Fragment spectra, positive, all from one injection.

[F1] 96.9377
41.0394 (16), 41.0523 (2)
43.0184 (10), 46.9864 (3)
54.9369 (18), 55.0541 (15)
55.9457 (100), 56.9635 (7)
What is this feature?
Likely inorganic or metal-containing ion.

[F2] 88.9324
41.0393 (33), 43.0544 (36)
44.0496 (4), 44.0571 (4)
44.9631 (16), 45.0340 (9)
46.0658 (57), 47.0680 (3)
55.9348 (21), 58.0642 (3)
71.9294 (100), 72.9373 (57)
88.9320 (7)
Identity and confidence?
Probably not a sample metabolite as such: iron adduct ion, FeHO2+.

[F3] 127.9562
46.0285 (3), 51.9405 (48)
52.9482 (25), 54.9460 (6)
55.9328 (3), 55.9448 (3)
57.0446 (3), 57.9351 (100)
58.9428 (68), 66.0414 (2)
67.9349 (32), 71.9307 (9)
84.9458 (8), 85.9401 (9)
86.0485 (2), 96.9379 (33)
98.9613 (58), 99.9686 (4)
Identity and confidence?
Likely inorganic or metal-containing ion.

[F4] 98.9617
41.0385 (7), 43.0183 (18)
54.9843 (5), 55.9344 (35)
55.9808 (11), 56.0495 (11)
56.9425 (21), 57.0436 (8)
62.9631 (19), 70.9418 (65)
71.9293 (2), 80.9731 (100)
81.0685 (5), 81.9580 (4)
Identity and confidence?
Likely inorganic or metal-containing ion.

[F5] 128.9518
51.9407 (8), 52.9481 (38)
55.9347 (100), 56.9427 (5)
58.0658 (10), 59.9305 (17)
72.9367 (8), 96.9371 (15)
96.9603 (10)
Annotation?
Likely inorganic or metal-containing ion.

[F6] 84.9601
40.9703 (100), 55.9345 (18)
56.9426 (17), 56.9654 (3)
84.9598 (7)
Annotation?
Likely inorganic or metal-containing ion.

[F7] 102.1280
41.0388 (11) "C3H5+", 44.0494 (4)
45.0332 (2), 46.0292 (11)
46.0656 (50) "C2H8N+", 57.0608 (4)
57.0703 (8) "C4H9+", 58.0654 (100) "C3H8N+"
72.0809 (13) "C4H10N+", 72.9361 (2)
73.9372 (4), 74.0611 (5)
74.0966 (41) "C4H12N+", 102.1280 (31) "C6H16N+ precursor"
Which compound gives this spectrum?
[M+H]+ of C6H15N, probably Triethylamine, CCN(CC)CC.
Ranked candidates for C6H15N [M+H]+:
- Triethylamine, CCN(CC)CC, p=0.80
- something else, p=0.20

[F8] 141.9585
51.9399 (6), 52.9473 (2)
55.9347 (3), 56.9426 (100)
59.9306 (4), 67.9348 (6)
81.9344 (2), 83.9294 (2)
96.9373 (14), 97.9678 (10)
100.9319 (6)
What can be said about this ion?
Likely inorganic or metal-containing ion.

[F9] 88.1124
41.0391 (37) "C3H5+", 43.0549 (55) "C3H7+"
44.0505 (9), 46.0655 (100) "C2H8N+"
55.9344 (6), 55.9572 (6)
59.9296 (2), 60.0799 (5) "C3H10N+"
70.9425 (2), 77.9416 (2)
88.1117 (14) "C5H14N+ precursor"
Which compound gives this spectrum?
Likely formula C5H13N ([M+H]+, ion C5H14N+).
Ranked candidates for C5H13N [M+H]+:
- N-ethylpropan-1-amine, CCCNCC, p=0.16
- N,N-dimethylpropan-1-amine, CCCN(C)C, p=0.08
- N-ethylpropan-2-amine, CCNC(C)C, p=0.04
- methanidyl-methyl-propan-2-ylazanium, [CH2-][NH+](C)C(C)C, p=0.03
- something else, p=0.69

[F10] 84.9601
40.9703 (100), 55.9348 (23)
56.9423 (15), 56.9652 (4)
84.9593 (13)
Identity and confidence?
Likely inorganic or metal-containing ion.

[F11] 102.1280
41.0387 (11) "C3H5+", 44.0501 (15) "C2H6N+"
46.0289 (5), 46.0656 (35) "C2H8N+"
56.0496 (4), 57.0701 (8) "C4H9+"
57.9339 (2), 58.0656 (100) "C3H8N+"
71.9512 (2), 72.0805 (17) "C4H10N+"
72.9370 (8), 73.9373 (10)
73.9525 (3), 74.0597 (3)
74.0967 (40) "C4H12N+", 102.1280 (35) "C6H16N+ precursor"
Best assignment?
[M+H]+ of C6H15N, probably Triethylamine, CCN(CC)CC.
Ranked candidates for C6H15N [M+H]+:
- Triethylamine, CCN(CC)CC, p=0.80
- something else, p=0.20

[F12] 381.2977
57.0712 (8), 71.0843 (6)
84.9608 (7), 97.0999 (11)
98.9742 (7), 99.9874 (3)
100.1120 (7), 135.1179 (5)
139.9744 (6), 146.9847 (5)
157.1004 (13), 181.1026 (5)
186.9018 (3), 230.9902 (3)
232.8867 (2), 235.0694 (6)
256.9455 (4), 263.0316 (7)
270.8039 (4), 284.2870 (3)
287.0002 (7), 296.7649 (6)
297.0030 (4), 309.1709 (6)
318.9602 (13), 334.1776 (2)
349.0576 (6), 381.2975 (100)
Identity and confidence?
Tentative composition C21H42NaO4+. The call may need more than this one scan.

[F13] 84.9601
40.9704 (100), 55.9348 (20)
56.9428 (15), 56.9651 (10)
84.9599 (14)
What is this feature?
Likely inorganic or metal-containing ion.

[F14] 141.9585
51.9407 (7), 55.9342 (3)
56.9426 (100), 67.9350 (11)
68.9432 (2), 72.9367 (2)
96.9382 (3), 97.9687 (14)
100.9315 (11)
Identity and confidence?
Likely inorganic or metal-containing ion.

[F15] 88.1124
41.0390 (50) "C3H5+", 43.0175 (3)
43.0547 (68) "C3H7+", 44.0506 (9)
46.0656 (100) "C2H8N+", 46.9881 (4)
55.9355 (3), 55.9565 (2)
58.0639 (3), 60.0813 (11) "C3H10N+"
70.9405 (3), 72.9374 (2)
88.1112 (17) "C5H14N+ precursor"
Identity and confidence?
Likely formula C5H13N ([M+H]+, ion C5H14N+).
Ranked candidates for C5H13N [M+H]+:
- N-ethylpropan-1-amine, CCCNCC, p=0.16
- N,N-dimethylpropan-1-amine, CCCN(C)C, p=0.08
- N-ethylpropan-2-amine, CCNC(C)C, p=0.04
- methanidyl-methyl-propan-2-ylazanium, [CH2-][NH+](C)C(C)C, p=0.03
- something else, p=0.69

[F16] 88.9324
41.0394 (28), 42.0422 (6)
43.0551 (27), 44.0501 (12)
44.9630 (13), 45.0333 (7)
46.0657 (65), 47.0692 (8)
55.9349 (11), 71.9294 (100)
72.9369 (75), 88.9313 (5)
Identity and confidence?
Probably not a sample metabolite as such: iron adduct ion, FeHO2+.

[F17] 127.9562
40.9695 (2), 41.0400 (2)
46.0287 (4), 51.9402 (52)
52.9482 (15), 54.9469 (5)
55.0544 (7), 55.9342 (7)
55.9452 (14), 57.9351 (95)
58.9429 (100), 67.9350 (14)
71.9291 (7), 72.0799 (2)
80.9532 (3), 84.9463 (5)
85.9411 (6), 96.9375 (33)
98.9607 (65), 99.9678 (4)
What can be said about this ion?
Likely inorganic or metal-containing ion.

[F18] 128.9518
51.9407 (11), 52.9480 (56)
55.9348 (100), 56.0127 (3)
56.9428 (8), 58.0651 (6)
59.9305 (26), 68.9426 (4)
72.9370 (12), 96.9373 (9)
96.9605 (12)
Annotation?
Likely inorganic or metal-containing ion.

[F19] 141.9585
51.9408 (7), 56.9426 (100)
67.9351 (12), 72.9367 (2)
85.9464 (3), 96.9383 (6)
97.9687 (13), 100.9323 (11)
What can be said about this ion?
Likely inorganic or metal-containing ion.

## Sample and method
Organism or sample type: Homo sapiens
MS platform: 6545 Q-TOF LC/MS
Sample metadata: dose: 05 uL injection
Dataset: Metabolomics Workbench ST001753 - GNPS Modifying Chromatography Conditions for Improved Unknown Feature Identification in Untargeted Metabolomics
